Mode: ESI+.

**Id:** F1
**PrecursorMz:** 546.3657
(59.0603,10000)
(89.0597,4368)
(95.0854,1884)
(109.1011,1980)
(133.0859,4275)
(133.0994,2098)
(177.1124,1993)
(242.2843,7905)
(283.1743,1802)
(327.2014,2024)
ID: Tentative composition C25H56NO9S+. This spectrum alone may not be enough to confirm it. Confidence 0.60. Retention time: 808 s.
Peak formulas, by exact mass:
- 327.2014 = C14H31O8+
- 242.2843 = C16H36N+
- 177.1124 = C8H17O4+
- 109.1011 = C8H13+
- 95.0854 = C7H11+
- 89.0597 = C4H9O2+

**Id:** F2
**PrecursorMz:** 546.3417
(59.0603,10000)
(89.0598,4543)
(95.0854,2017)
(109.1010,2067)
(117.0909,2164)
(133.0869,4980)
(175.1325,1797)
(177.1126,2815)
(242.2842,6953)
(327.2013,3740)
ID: Tentative composition C31H48NO7+. This spectrum alone may not be enough to confirm it. Confidence 0.72. Retention time: 810 s.
Peak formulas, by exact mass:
- 242.2842 = C16H36N+
- 175.1325 = C9H19O3+
- 117.0909 = C6H13O2+
- 109.1010 = C8H13+
- 95.0854 = C7H11+

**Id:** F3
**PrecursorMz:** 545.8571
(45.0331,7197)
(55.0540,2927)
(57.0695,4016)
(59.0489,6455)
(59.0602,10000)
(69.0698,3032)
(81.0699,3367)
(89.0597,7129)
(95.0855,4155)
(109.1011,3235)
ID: Fragments with one fitting formula: 109.1011 C8H13+, 95.0855 C7H11+, 89.0597 C4H9O2+, 81.0699 C6H9+, 69.0698 C5H9+, 59.0602 C2H7N2+, 59.0489 C3H7O+, 57.0695 C4H9+, 55.0540 C4H7+, 45.0331 C2H5O+. Possible markers: 89.0597 (polyethylene glycol unit). Formula: undetermined. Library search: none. Retention time: 810 s.

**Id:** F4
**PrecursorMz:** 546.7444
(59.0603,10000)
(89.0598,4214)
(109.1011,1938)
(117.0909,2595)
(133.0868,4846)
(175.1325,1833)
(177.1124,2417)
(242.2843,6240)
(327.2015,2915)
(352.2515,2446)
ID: Fragments with one fitting formula: 117.0909 C6H13O2+, 109.1011 C8H13+, 89.0598 C4H9O2+, 59.0603 C2H7N2+. Possible markers: 89.0598 (polyethylene glycol unit). Formula: undetermined. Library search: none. Retention time: 811 s.

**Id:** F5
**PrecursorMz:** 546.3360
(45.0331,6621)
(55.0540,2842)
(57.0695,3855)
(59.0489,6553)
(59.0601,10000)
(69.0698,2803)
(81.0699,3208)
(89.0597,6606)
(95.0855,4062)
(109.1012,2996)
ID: Fragments with one fitting formula: 109.1012 C8H13+, 95.0855 C7H11+, 89.0597 C4H9O2+, 81.0699 C6H9+, 69.0698 C5H9+, 59.0601 C2H7N2+, 59.0489 C3H7O+, 57.0695 C4H9+, 55.0540 C4H7+, 45.0331 C2H5O+. Possible markers: 89.0597 (polyethylene glycol unit). Formula: undetermined. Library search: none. Retention time: 811 s.

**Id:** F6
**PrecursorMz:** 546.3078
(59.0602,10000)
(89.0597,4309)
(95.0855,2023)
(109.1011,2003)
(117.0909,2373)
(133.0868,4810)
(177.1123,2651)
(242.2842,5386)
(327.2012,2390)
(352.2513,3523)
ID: Fragments with one fitting formula: 117.0909 C6H13O2+, 109.1011 C8H13+, 95.0855 C7H11+, 89.0597 C4H9O2+, 59.0602 C2H7N2+. Possible markers: 89.0597 (polyethylene glycol unit). Formula: undetermined. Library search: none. Retention time: 811 s.

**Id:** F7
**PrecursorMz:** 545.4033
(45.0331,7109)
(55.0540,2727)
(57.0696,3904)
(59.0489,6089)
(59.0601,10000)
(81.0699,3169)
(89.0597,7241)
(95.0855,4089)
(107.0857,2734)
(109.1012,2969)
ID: Fragments with one fitting formula: 109.1012 C8H13+, 107.0857 C8H11+, 95.0855 C7H11+, 89.0597 C4H9O2+, 81.0699 C6H9+, 59.0601 C2H7N2+, 59.0489 C3H7O+, 57.0696 C4H9+, 55.0540 C4H7+, 45.0331 C2H5O+. Possible markers: 89.0597 (polyethylene glycol unit). Formula: undetermined. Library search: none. Retention time: 812 s.

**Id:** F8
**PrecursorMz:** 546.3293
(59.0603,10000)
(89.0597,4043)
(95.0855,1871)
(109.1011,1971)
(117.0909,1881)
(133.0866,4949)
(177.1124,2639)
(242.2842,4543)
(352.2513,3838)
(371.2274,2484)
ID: Fragments with one fitting formula: 117.0909 C6H13O2+, 109.1011 C8H13+, 95.0855 C7H11+, 89.0597 C4H9O2+, 59.0603 C2H7N2+. Possible markers: 89.0597 (polyethylene glycol unit). Formula: undetermined. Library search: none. Retention time: 812 s.

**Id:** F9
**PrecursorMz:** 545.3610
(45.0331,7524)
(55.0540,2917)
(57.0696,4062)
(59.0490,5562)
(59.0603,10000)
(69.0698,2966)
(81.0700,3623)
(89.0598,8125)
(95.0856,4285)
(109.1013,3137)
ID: Fragments with one fitting formula: 109.1013 C8H13+, 95.0856 C7H11+, 89.0598 C4H9O2+, 81.0700 C6H9+, 69.0698 C5H9+, 59.0603 C2H7N2+, 59.0490 C3H7O+, 57.0696 C4H9+, 55.0540 C4H7+, 45.0331 C2H5O+. Possible markers: 89.0598 (polyethylene glycol unit). Tentative formulas, best first: C28H53N2O6S+ (96% of fragment height). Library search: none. Retention time: 812 s.

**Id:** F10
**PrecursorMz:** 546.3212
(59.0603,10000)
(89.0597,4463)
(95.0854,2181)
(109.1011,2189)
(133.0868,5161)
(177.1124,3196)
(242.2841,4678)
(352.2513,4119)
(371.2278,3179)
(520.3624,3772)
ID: Fragments with one fitting formula: 109.1011 C8H13+, 95.0854 C7H11+, 89.0597 C4H9O2+, 59.0603 C2H7N2+. Possible markers: 89.0597 (polyethylene glycol unit). Formula: undetermined. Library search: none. Retention time: 813 s.

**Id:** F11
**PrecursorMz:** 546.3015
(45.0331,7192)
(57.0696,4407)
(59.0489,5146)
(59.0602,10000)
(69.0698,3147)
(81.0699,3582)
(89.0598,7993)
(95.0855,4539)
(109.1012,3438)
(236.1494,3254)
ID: Fragments with one fitting formula: 109.1012 C8H13+, 95.0855 C7H11+, 89.0598 C4H9O2+, 81.0699 C6H9+, 69.0698 C5H9+, 59.0602 C2H7N2+, 59.0489 C3H7O+, 57.0696 C4H9+, 45.0331 C2H5O+. Possible markers: 89.0598 (polyethylene glycol unit). Tentative formulas, best first: C25H44N3O10+ (96% of fragment height). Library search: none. Retention time: 813 s.

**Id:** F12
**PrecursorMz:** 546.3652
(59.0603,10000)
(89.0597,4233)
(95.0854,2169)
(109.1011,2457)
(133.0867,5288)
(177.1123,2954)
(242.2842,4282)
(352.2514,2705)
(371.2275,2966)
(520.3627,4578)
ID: Fragments with one fitting formula: 109.1011 C8H13+, 95.0854 C7H11+, 89.0597 C4H9O2+, 59.0603 C2H7N2+. Possible markers: 89.0597 (polyethylene glycol unit). Formula: undetermined. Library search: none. Retention time: 814 s.

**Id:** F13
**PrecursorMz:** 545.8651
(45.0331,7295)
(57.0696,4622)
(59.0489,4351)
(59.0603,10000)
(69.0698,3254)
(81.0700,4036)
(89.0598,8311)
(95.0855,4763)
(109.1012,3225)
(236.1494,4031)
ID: Fragments with one fitting formula: 109.1012 C8H13+, 95.0855 C7H11+, 89.0598 C4H9O2+, 81.0700 C6H9+, 69.0698 C5H9+, 59.0603 C2H7N2+, 59.0489 C3H7O+, 57.0696 C4H9+, 45.0331 C2H5O+. Possible markers: 89.0598 (polyethylene glycol unit). Formula: undetermined. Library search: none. Retention time: 814 s.

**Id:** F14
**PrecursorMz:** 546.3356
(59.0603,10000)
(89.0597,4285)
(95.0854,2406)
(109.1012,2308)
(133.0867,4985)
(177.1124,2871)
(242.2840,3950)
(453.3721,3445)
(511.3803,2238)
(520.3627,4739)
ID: Fragments with one fitting formula: 109.1012 C8H13+, 95.0854 C7H11+, 89.0597 C4H9O2+, 59.0603 C2H7N2+. Possible markers: 89.0597 (polyethylene glycol unit). Formula: undetermined. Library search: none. Retention time: 814 s.

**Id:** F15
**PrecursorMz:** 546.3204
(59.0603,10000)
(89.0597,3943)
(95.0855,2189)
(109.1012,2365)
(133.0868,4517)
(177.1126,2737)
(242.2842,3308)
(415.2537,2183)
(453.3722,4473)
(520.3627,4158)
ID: Fragments with one fitting formula: 109.1012 C8H13+, 95.0855 C7H11+, 89.0597 C4H9O2+, 59.0603 C2H7N2+. Possible markers: 89.0597 (polyethylene glycol unit). Formula: undetermined. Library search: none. Retention time: 815 s.

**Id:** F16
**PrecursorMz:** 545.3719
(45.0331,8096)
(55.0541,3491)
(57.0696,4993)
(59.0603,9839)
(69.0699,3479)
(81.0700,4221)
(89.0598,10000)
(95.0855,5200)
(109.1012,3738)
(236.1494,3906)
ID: Fragments with one fitting formula: 109.1012 C8H13+, 95.0855 C7H11+, 89.0598 C4H9O2+, 81.0700 C6H9+, 69.0699 C5H9+, 59.0603 C2H7N2+, 57.0696 C4H9+, 55.0541 C4H7+, 45.0331 C2H5O+. Possible markers: 89.0598 (polyethylene glycol unit). Formula: undetermined. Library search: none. Retention time: 815 s.

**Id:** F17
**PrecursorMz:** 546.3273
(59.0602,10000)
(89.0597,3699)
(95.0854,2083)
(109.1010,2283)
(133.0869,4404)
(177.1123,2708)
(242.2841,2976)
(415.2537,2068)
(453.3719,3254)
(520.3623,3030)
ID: Fragments with one fitting formula: 109.1010 C8H13+, 95.0854 C7H11+, 89.0597 C4H9O2+, 59.0602 C2H7N2+. Possible markers: 89.0597 (polyethylene glycol unit). Formula: undetermined. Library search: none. Retention time: 816 s.

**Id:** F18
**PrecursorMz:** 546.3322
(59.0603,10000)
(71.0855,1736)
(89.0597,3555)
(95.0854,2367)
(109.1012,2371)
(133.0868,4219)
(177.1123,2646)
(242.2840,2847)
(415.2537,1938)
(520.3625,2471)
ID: Fragments with one fitting formula: 109.1012 C8H13+, 95.0854 C7H11+, 89.0597 C4H9O2+, 71.0855 C5H11+, 59.0603 C2H7N2+. Possible markers: 89.0597 (polyethylene glycol unit). Formula: undetermined. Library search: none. Retention time: 817 s.

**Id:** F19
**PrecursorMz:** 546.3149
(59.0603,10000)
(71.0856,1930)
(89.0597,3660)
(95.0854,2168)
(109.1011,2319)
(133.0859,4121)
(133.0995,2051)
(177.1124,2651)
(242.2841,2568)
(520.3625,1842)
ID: Fragments with one fitting formula: 109.1011 C8H13+, 95.0854 C7H11+, 89.0597 C4H9O2+, 71.0856 C5H11+, 59.0603 C2H7N2+. Possible markers: 89.0597 (polyethylene glycol unit). Formula: undetermined. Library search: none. Retention time: 817 s.

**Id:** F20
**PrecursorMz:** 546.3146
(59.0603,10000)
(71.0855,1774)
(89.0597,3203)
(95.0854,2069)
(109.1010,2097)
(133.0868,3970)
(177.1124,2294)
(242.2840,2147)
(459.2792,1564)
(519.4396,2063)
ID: Fragments with one fitting formula: 109.1010 C8H13+, 95.0854 C7H11+, 89.0597 C4H9O2+, 71.0855 C5H11+, 59.0603 C2H7N2+. Possible markers: 89.0597 (polyethylene glycol unit). Formula: undetermined. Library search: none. Retention time: 818 s.

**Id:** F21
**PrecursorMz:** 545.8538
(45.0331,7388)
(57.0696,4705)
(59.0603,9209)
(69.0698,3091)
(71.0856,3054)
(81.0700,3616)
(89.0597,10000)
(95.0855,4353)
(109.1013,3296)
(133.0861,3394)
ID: Fragments with one fitting formula: 109.1013 C8H13+, 95.0855 C7H11+, 89.0597 C4H9O2+, 81.0700 C6H9+, 71.0856 C5H11+, 69.0698 C5H9+, 59.0603 C2H7N2+, 57.0696 C4H9+, 45.0331 C2H5O+. Possible markers: 89.0597 (polyethylene glycol unit). Formula: undetermined. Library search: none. Retention time: 818 s.

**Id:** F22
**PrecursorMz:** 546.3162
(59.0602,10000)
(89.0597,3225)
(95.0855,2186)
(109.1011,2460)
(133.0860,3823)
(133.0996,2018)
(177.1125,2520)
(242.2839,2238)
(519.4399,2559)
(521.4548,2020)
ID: Fragments with one fitting formula: 109.1011 C8H13+, 95.0855 C7H11+, 89.0597 C4H9O2+, 59.0602 C2H7N2+. Possible markers: 89.0597 (polyethylene glycol unit). Formula: undetermined. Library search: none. Retention time: 819 s.

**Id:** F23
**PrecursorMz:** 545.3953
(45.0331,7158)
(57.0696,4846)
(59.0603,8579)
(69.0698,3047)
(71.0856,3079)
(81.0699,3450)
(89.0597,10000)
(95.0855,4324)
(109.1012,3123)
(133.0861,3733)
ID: Fragments with one fitting formula: 109.1012 C8H13+, 95.0855 C7H11+, 89.0597 C4H9O2+, 81.0699 C6H9+, 71.0856 C5H11+, 69.0698 C5H9+, 59.0603 C2H7N2+, 57.0696 C4H9+, 45.0331 C2H5O+. Possible markers: 89.0597 (polyethylene glycol unit). Formula: undetermined. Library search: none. Retention time: 819 s.

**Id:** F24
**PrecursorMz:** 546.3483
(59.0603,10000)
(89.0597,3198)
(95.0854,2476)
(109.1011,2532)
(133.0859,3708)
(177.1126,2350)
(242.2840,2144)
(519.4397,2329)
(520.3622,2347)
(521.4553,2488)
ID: Tentative composition C24H52NO12+. This spectrum alone may not be enough to confirm it. Confidence 0.53. Retention time: 820 s.
Peak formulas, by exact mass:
- 242.2840 = C16H36N+
- 177.1126 = C8H17O4+
- 109.1011 = C8H13+
- 95.0854 = C7H11+
- 89.0597 = C4H9O2+

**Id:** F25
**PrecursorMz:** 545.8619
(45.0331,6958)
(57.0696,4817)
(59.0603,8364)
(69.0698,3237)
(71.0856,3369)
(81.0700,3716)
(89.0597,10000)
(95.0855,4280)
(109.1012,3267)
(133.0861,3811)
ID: Fragments with one fitting formula: 109.1012 C8H13+, 95.0855 C7H11+, 89.0597 C4H9O2+, 81.0700 C6H9+, 71.0856 C5H11+, 69.0698 C5H9+, 59.0603 C2H7N2+, 57.0696 C4H9+, 45.0331 C2H5O+. Possible markers: 89.0597 (polyethylene glycol unit). Formula: undetermined. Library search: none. Retention time: 820 s.

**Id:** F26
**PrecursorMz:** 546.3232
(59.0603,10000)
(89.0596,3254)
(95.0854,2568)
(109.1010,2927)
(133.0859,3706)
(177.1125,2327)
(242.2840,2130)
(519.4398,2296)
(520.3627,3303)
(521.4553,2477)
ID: Fragments with one fitting formula: 109.1010 C8H13+, 95.0854 C7H11+, 89.0596 C4H9O2+, 59.0603 C2H7N2+. Possible markers: 89.0596 (polyethylene glycol unit). Formula: undetermined. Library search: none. Retention time: 821 s.

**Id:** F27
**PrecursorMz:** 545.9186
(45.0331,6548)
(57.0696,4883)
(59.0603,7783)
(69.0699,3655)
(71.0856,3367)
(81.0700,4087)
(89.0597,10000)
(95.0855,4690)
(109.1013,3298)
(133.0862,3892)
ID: Fragments with one fitting formula: 109.1013 C8H13+, 95.0855 C7H11+, 89.0597 C4H9O2+, 81.0700 C6H9+, 71.0856 C5H11+, 69.0699 C5H9+, 59.0603 C2H7N2+, 57.0696 C4H9+, 45.0331 C2H5O+. Possible markers: 89.0597 (polyethylene glycol unit). Formula: undetermined. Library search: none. Retention time: 821 s.

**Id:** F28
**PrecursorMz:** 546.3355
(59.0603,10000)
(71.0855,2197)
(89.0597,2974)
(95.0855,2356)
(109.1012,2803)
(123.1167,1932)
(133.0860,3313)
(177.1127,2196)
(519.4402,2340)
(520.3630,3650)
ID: Fragments with one fitting formula: 123.1167 C9H15+, 109.1012 C8H13+, 95.0855 C7H11+, 89.0597 C4H9O2+, 71.0855 C5H11+, 59.0603 C2H7N2+. Possible markers: 89.0597 (polyethylene glycol unit). Formula: undetermined. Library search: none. Retention time: 821 s.

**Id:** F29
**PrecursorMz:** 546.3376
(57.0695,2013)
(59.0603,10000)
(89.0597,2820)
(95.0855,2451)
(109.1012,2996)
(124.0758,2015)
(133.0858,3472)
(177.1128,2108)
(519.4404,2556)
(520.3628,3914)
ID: Fragments with one fitting formula: 124.0758 C7H10NO+, 109.1012 C8H13+, 95.0855 C7H11+, 89.0597 C4H9O2+, 59.0603 C2H7N2+, 57.0695 C4H9+. Possible markers: 89.0597 (polyethylene glycol unit). Formula: undetermined. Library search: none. Retention time: 822 s.

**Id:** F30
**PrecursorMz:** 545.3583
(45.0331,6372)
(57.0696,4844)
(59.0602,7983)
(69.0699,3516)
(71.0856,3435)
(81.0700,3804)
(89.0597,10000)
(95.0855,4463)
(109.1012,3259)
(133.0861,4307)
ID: Fragments with one fitting formula: 109.1012 C8H13+, 95.0855 C7H11+, 89.0597 C4H9O2+, 81.0700 C6H9+, 71.0856 C5H11+, 69.0699 C5H9+, 59.0602 C2H7N2+, 57.0696 C4H9+, 45.0331 C2H5O+. Possible markers: 89.0597 (polyethylene glycol unit). Formula: undetermined. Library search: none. Retention time: 823 s.

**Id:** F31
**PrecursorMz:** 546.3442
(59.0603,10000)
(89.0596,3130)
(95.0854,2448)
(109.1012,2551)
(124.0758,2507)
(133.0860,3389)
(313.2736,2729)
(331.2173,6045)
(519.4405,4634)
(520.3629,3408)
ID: Fragments with one fitting formula: 124.0758 C7H10NO+, 109.1012 C8H13+, 95.0854 C7H11+, 89.0596 C4H9O2+, 59.0603 C2H7N2+. Possible markers: 89.0596 (polyethylene glycol unit). Formula: undetermined. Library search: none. Retention time: 824 s.

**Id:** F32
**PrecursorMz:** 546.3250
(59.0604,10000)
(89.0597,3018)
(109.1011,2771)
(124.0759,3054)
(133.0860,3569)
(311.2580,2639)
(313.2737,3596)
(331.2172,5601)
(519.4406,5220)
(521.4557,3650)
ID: Fragments with one fitting formula: 124.0759 C7H10NO+, 109.1011 C8H13+, 89.0597 C4H9O2+, 59.0604 C2H7N2+. Possible markers: 89.0597 (polyethylene glycol unit). Formula: undetermined. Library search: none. Retention time: 824 s.

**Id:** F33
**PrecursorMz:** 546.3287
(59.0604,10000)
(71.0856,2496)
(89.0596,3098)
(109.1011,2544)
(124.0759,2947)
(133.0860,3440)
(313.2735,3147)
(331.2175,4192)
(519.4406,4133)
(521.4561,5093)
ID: Fragments with one fitting formula: 124.0759 C7H10NO+, 109.1011 C8H13+, 89.0596 C4H9O2+, 71.0856 C5H11+, 59.0604 C2H7N2+. Possible markers: 89.0596 (polyethylene glycol unit). Formula: undetermined. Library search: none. Retention time: 825 s.

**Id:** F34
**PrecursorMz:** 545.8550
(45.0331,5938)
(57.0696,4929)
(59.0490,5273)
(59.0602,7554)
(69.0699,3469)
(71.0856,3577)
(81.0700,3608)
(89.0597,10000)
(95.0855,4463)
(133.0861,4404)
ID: Fragments with one fitting formula: 95.0855 C7H11+, 89.0597 C4H9O2+, 81.0700 C6H9+, 71.0856 C5H11+, 69.0699 C5H9+, 59.0602 C2H7N2+, 59.0490 C3H7O+, 57.0696 C4H9+, 45.0331 C2H5O+. Possible markers: 89.0597 (polyethylene glycol unit). Formula: undetermined. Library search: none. Retention time: 825 s.

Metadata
Organism listed for the study: Water
Study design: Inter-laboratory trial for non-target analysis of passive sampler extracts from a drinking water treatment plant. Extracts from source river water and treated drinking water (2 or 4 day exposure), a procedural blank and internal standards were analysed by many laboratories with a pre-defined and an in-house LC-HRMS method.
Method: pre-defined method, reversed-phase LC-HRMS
Material: river water passive sampler extract
